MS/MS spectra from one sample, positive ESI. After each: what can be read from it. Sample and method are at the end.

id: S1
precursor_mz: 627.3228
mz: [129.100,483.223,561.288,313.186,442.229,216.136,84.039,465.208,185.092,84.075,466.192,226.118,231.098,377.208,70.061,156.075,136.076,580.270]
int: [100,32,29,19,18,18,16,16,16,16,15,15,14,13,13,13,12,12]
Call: No confident formula. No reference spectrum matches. RT = 186 s

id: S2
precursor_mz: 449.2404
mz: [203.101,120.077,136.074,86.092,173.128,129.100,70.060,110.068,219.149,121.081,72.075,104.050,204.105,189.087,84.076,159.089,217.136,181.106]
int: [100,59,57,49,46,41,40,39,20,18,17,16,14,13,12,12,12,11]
ion: ["C8H15N2O4+",null,null,null,"C8H17N2O2+",null,null,null,"C13H19N2O+",null,null,"C7H6N+",null,"C7H13N2O4+",null,null,null,"C7H17O5+"]
Call: Ion formula probably C22H33N4O6+. Estimated probability 0.65. RT = 189 s

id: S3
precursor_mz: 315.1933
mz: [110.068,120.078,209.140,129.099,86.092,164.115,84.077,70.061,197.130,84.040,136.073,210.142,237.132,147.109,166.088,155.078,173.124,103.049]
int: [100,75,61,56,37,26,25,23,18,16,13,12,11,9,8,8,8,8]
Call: Ion formula probably C15H27N2O5+. A better scan would help confirm this. RT = 190 s

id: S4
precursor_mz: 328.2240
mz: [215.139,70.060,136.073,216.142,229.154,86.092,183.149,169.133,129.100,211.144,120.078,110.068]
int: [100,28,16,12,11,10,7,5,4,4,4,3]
ion: [null,null,null,null,"C11H21N2O3+ (C5H9NO lost)",null,"C10H19N2O+","C9H17N2O+",null,"C11H19N2O2+",null,null]
Call: [M+H]+ of C16H29N3O4; a weak lead is Ile-Pro-Val, CCC(C)C(N)C(=O)N1CCCC1C(=O)NC(C(=O)O)C(C)C or something close to it. Estimated probability 0.52. RT = 197 s.
Chance of each structure for C16H29N3O4 [M+H]+: Ile-Pro-Val, CCC(C)C(N)C(=O)N1CCCC1C(=O)NC(C(=O)O)C(C)C 0.27; Leu-Pro-Val, CC(C)CC(N)C(=O)N1CCCC1C(=O)NC(C(=O)O)C(C)C 0.13; other 0.60

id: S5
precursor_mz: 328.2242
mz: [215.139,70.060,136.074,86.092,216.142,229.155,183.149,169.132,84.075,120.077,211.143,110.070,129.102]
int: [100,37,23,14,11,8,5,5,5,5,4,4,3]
ion: [null,null,null,null,null,"C11H21N2O3+ (C5H9NO lost)","C10H19N2O+","C9H17N2O+",null,null,"C11H19N2O2+",null,null]
Call: [M+H]+ of C16H29N3O4; a weak lead is Ile-Pro-Val, CCC(C)C(N)C(=O)N1CCCC1C(=O)NC(C(=O)O)C(C)C or something close to it. Estimated probability 0.52. RT = 199 s.
Chance of each structure for C16H29N3O4 [M+H]+: Ile-Pro-Val, CCC(C)C(N)C(=O)N1CCCC1C(=O)NC(C(=O)O)C(C)C 0.27; Leu-Pro-Val, CC(C)CC(N)C(=O)N1CCCC1C(=O)NC(C(=O)O)C(C)C 0.13; other 0.60

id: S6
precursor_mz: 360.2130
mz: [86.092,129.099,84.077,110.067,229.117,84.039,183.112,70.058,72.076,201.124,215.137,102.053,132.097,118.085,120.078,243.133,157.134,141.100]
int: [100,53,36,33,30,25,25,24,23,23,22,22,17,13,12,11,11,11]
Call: Ion formula probably C16H30N3O6+. RT = 199 s

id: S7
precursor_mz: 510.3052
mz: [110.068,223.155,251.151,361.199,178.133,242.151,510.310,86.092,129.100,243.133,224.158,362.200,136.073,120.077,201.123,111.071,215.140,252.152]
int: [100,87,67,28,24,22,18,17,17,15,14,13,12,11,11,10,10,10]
ion: [null,"C11H19N4O+",null,null,"C10H16N3+",null,null,null,null,"C11H19N2O4+",null,"C14H28N5O6+",null,null,"C9H17N2O3+",null,null,null]
Call: Ion C23H40N7O6+, likely [M+H]+ of C23H39N7O6; structure open. Estimated probability 0.73. RT = 202 s

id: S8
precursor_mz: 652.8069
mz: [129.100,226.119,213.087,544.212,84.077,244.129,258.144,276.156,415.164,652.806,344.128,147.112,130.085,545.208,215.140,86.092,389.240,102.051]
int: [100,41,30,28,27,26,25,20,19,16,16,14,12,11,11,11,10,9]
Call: Fragments with one fitting formula: 147.112 C6H15N2O2+. No confident formula. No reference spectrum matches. RT = 203 s

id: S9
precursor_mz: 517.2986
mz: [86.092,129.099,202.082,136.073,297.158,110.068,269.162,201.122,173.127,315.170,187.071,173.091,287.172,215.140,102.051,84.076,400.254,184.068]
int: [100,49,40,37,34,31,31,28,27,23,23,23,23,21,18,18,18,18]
ion: [null,null,"C7H12N3O4+",null,null,null,null,"C9H17N2O3+","C8H17N2O2+",null,null,"C7H13N2O3+",null,null,null,null,"C18H34N5O5+",null]
Call: Ion C22H41N6O8+, likely [M+H]+ of C22H40N6O8; structure open. Likely class: Carboxylic acids and derivatives. A better scan would help confirm this. Estimated probability 0.84. RT = 205 s

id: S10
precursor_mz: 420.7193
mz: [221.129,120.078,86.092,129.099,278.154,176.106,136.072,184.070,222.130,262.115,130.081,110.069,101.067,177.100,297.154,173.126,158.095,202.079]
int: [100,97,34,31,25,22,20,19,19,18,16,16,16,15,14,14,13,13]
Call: No confident formula. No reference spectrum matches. RT = 210 s

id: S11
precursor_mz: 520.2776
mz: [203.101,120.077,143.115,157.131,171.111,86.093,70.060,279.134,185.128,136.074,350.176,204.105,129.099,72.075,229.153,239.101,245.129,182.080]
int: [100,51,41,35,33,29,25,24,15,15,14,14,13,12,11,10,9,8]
ion: ["C8H15N2O4+",null,null,null,"C8H15N2O2+",null,null,"C14H19N2O4+","C9H17N2O2+",null,"C22H24NO3+",null,null,null,"C11H21N2O3+","C11H15N2O4+","C14H17N2O2+","C9H12NO3+"]
Call: Ion C25H38N5O7+, likely [M+H]+ of C25H37N5O7; structure open. Estimated probability 0.70. RT = 211 s

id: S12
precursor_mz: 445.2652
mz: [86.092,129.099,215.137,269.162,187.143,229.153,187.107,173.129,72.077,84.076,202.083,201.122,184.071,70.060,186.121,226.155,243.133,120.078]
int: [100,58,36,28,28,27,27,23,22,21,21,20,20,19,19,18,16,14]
ion: [null,null,null,null,"C9H19N2O2+","C11H21N2O3+","C8H15N2O3+","C8H17N2O2+",null,null,null,"C9H17N2O3+","C7H10N3O3+",null,null,"C11H20N3O2+","C11H19N2O4+",null]
Call: Ion C20H37N4O7+, likely [M+H]+ of C20H36N4O7; structure open. A better scan would help confirm this. Estimated probability 0.82. RT = 212 s

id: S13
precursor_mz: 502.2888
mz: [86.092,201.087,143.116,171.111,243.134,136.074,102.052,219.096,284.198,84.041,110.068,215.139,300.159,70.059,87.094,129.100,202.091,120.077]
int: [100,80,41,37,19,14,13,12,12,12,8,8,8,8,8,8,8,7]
ion: [null,"C8H13N2O4+",null,null,"C11H19N2O4+",null,null,"C8H15N2O5+",null,null,null,null,null,null,null,null,null,null]
Call: Ion C22H40N5O8+, likely [M+H]+ of C22H39N5O8; structure open. Estimated probability 0.76. RT = 214 s

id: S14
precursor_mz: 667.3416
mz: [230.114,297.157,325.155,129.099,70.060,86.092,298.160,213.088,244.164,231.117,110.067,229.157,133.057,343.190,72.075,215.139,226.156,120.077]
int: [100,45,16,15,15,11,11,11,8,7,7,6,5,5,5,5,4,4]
ion: [null,null,null,null,null,null,null,null,"C11H22N3O3+",null,null,null,null,null,null,null,null,null]
Call: Ion formula probably C29H47N8O10+. Estimated probability 0.54. RT = 215 s

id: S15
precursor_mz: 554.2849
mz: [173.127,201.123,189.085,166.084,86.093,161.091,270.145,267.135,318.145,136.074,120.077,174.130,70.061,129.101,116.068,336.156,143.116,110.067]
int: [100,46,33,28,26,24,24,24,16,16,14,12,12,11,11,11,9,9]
ion: ["C8H17N2O2+","C9H17N2O3+","C7H13N2O4+",null,null,"C6H13N2O3+",null,"C13H19N2O4+","C16H20N3O4+",null,null,null,null,null,null,null,null,null]
Call: Ion C25H40N5O9+, likely [M+H]+ of C25H39N5O9; structure open. Estimated probability 0.86. RT = 219 s.
Chance of each structure for C25H39N5O9 [M+H]+: CC(C)CC(NC(=O)C(N)CO)C(=O)NC(CO)C(=O)NC(C(=O)NC(Cc1ccccc1)C(=O)O)C(C)O (in silico) 0.07; CCC(C)C(NC(=O)C(N)CO)C(=O)NC(CO)C(=O)NC(C(=O)NC(Cc1ccccc1)C(=O)O)C(C)O (in silico) 0.04; other 0.89

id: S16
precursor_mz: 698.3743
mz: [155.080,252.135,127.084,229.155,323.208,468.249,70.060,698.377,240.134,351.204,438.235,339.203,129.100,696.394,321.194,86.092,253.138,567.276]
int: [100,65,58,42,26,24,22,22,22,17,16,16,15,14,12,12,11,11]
ion: ["C5H9N5O+•",null,null,"C11H21N2O3+",null,null,null,"precursor","C11H18N3O3+","C22H27N2O2+","C20H32N5O6+",null,null,null,"C21H25N2O+",null,null,null]
Call: Ion formula probably C31H52N7O11+. A better scan would help confirm this. Estimated probability 0.72. RT = 220 s

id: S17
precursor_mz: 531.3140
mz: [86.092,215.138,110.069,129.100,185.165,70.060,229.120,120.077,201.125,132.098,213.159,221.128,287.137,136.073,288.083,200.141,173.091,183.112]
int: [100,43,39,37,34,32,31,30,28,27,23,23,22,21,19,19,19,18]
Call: Fragments with one fitting formula: 173.091 C7H13N2O3+. No confident formula. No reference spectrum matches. RT = 220 s

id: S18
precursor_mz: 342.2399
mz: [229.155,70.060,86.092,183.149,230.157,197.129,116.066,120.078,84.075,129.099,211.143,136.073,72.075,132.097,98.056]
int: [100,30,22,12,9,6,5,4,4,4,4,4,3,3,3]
ion: ["C11H21N2O3+",null,null,"C10H19N2O+",null,"C10H17N2O2+",null,null,null,null,null,null,null,null,null]
Call: Likely diprotin A, CCC(C)C(N)C(=O)N1CCCC1C(=O)NC(C(=O)O)C(C)CC or a close isomer (C17H31N3O4, [M+H]+). Likely class: Carboxylic acids and derivatives. Estimated probability 0.90. RT = 223 s.
Chance of each structure for C17H31N3O4 [M+H]+: diprotin A, CCC(C)C(N)C(=O)N1CCCC1C(=O)NC(C(=O)O)C(C)CC 0.20; Leu-Pro-Ile, CCC(C)C(NC(=O)C1CCCN1C(=O)C(N)CC(C)C)C(=O)O 0.05; Ile-Pro-Leu, CCC(C)C(N)C(=O)N1CCCC1C(=O)NC(CC(C)C)C(=O)O 0.05; other 0.70

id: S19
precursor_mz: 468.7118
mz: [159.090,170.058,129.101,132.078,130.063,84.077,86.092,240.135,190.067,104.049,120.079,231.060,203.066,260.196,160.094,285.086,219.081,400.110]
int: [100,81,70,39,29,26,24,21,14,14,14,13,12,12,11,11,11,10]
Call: Fragments with one fitting formula: 104.049 C7H6N+. No confident formula. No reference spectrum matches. RT = 226 s

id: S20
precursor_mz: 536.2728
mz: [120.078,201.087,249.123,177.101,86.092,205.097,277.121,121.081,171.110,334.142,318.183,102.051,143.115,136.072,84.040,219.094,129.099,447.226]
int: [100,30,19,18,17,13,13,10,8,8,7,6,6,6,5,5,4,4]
ion: [null,"C8H13N2O4+","C13H17N2O3+","C10H13N2O+",null,"C11H13N2O2+","C19H17O2+",null,null,null,"C22H24NO+",null,null,null,null,null,null,null]
Call: Ion C25H38N5O8+, likely [M+H]+ of C25H37N5O8; structure open. Estimated probability 0.78. RT = 228 s

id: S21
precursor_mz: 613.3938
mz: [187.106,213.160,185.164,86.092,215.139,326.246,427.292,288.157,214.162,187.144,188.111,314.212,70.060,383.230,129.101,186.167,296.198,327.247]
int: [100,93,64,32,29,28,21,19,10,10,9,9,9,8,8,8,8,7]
ion: ["C8H15N2O3+","C11H21N2O2+","C10H21N2O+",null,null,"C22H32NO+",null,null,null,"C9H19N2O2+",null,"C20H28NO2+",null,null,null,null,null,null]
Call: Ion C29H53N6O8+, likely [M+H]+ of C29H52N6O8; structure open. Estimated probability 0.88. RT = 231 s

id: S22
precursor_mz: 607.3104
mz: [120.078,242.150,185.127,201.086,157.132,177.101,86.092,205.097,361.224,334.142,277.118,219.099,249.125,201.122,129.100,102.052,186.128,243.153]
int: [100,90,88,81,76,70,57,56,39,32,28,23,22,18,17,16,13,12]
ion: [null,"C11H20N3O3+",null,"C8H13N2O4+",null,null,null,"C11H13N2O2+",null,null,null,"C9H11N6O+","C16H15N3+•","C9H17N2O3+",null,null,null,null]
Call: Ion C28H43N6O9+, likely [M+H]+ of C28H42N6O9; structure open. Estimated probability 0.80. RT = 233 s.
Chance of each structure for C28H42N6O9 [M+H]+: CC(C)CC(NC(=O)C(C)N)C(=O)NCC(=O)NC(Cc1ccccc1)C(=O)NC(CCC(=O)O)C(=O)NC(C)C(=O)O (in silico) 0.11; other 0.89

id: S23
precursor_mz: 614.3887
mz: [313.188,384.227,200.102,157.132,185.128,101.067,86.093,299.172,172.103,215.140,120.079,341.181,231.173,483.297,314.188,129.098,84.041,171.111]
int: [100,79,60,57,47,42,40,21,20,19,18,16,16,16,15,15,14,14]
ion: [null,"C19H32N2O6+•","C8H14N3O3+",null,"C9H17N2O2+",null,null,null,null,null,null,"C15H25N4O5+","C16H23O+","C27H39N4O4+","C23H24N+",null,null,null]
Call: [M+H]+ of C28H51N7O8; a weak lead is CCC(C)C(NC(=O)C(NC(=O)C(C)NC(=O)C(C)N)C(C)C)C(=O)NC(CCC(N)=O)C(=O)NC(CC(C)C)C(=O)O or something close to it. Likely class: Carboxylic acids and derivatives. Estimated probability 0.51. RT = 240 s

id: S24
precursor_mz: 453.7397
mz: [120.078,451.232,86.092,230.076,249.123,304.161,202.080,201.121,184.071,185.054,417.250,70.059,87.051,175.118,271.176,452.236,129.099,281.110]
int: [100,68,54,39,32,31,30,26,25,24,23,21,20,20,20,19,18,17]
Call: No confident formula. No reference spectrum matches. RT = 247 s

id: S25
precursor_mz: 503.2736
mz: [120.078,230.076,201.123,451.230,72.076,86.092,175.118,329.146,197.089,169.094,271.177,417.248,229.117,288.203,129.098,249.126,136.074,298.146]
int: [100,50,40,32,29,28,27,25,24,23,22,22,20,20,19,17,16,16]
ion: [null,"C8H12N3O5+","C9H17N2O3+","C22H33N3O7+•",null,null,"C6H15N4O2+","C13H21N4O6+",null,null,null,null,"C10H17N2O4+",null,null,"C18H17O+",null,null]
Call: Ion formula probably C22H39N4O9+. This spectrum alone may not be enough to confirm it. Estimated probability 0.56. RT = 256 s

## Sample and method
Organism: Homo sapiens
MS platform: maXis
Preparation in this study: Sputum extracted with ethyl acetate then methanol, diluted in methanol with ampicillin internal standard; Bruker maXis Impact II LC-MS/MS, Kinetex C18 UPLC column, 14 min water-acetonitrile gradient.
Material: sputum
Clinical group: cystic fibrosis
Method: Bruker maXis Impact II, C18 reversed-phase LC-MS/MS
Extract: ethyl acetate and methanol
Dataset: Longitudinal CF Sputum Samples
Accession: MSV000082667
